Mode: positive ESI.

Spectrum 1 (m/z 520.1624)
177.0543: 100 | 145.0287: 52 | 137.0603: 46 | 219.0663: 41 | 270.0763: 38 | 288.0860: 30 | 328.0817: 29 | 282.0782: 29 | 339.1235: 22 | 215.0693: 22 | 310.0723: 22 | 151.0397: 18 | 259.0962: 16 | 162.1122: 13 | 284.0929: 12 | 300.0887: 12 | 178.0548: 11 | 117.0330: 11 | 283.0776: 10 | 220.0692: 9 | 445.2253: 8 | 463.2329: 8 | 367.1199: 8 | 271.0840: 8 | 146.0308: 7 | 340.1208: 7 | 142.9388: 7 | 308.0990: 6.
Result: By mass alone: 162.1122 C7H16NO3+, 117.0330 C8H5O+. RT = 312 s

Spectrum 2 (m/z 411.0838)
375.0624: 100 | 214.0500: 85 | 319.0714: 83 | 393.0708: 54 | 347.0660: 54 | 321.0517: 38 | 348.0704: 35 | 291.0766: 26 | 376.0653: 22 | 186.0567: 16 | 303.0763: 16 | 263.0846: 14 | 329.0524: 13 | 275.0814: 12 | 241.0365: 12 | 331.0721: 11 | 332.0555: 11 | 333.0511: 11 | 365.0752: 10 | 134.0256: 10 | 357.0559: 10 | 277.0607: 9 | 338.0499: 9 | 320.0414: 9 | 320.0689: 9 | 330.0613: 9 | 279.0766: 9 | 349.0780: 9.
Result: Neutral losses: H2O to 393.0708, CH2O2 + H2O to 347.0660. Peaks explained: 319.0714 C18H11N2O4+, 214.0500 C12H8NO3+. Ion C20H15N2O8+, likely [M+H]+ of C20H14N2O8; structure open. RT = 296 s.
Candidates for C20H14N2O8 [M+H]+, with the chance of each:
O=C1C=C(Nc2ccc(O)c(C(=O)O)c2)C(=O)C=C1Nc1ccc(O)c(C(=O)O)c1 (10%)
other (90%)

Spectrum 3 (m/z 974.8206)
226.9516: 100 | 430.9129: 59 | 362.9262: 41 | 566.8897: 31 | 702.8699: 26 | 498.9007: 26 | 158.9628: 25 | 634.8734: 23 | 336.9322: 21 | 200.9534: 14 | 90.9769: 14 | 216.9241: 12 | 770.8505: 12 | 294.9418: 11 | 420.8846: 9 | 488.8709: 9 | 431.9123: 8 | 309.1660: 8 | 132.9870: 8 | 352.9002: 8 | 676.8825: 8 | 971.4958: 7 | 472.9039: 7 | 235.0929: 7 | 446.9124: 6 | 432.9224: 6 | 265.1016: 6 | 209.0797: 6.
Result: Reads as salt cluster ion (C14H14O28Na15+). RT = 715 s

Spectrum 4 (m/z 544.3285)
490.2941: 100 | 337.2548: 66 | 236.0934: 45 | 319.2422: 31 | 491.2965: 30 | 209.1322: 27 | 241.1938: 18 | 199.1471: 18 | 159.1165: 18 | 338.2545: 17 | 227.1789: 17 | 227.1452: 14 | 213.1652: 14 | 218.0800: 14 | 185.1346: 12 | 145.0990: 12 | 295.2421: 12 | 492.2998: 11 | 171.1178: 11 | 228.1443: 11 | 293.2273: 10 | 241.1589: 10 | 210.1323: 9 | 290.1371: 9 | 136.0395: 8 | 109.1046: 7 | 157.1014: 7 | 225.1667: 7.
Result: Neutral losses: 3 H2O to 490.2941. Best ion formula, uncertain: C31H46NO7+. This ion alone may not settle the call. RT = 341 s

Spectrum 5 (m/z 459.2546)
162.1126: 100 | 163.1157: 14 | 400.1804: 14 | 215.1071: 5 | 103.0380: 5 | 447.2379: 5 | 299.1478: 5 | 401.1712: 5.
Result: Neutral losses: C3H9N to 400.1804. By mass alone: 162.1126 C7H16NO3+. RT = 330 s

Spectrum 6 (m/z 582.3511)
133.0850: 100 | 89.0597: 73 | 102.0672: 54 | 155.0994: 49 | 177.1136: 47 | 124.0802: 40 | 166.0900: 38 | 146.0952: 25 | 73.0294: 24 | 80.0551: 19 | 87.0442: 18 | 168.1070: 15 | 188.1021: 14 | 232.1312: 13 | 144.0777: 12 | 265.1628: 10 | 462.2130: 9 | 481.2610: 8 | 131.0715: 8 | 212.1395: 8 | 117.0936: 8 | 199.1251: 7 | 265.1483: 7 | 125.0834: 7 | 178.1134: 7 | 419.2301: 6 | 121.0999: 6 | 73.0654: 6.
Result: By mass alone: 89.0597 C4H9O2+, 87.0442 C4H7O2+. Possible markers: 89.0597 (polyethylene glycol unit). RT = 291 s

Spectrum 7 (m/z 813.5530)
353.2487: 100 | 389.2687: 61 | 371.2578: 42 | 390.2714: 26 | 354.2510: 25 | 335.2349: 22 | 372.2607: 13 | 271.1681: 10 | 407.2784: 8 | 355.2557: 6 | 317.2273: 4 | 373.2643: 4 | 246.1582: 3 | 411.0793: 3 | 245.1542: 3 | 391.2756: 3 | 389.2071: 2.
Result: The ion is C48H77O10+. RT = 308 s

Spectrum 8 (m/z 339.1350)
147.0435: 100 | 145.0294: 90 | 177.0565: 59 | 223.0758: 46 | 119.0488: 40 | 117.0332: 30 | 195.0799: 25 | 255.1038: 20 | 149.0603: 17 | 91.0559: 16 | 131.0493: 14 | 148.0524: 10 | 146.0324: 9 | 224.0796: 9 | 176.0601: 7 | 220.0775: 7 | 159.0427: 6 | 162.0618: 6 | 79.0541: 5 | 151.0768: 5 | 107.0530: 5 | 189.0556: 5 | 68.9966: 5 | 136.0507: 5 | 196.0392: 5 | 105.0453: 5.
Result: Fragment formulas: 223.0758 C15H11O2+, 195.0799 C14H11O+, 149.0603 C9H9O2+, 147.0435 C9H7O2+, 119.0488 C8H7O+, 117.0332 C8H5O+. Ion C19H19N2O4+, likely [M+H]+ of C19H18N2O4; structure open. RT = 356 s

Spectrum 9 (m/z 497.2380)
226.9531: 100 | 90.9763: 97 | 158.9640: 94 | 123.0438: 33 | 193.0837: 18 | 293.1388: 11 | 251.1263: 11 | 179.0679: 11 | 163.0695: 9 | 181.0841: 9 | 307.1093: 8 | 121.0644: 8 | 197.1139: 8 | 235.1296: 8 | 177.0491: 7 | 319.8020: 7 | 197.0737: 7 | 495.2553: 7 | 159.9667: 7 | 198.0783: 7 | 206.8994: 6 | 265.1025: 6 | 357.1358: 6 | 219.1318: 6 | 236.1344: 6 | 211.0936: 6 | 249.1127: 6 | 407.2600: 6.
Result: By mass alone: 123.0438 C7H7O2+, 121.0644 C8H9O+. RT = 774 s

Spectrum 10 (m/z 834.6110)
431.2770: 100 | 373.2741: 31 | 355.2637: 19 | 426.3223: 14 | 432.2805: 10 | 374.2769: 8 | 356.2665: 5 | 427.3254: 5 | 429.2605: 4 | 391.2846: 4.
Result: The ion is C48H84NO10+. RT = 326 s

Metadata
Organism or sample type: Homo sapiens
Mass spectrometer: maXis
Run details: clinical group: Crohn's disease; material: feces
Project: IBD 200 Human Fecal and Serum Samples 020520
Tags: human, fecal, IBD
Accession: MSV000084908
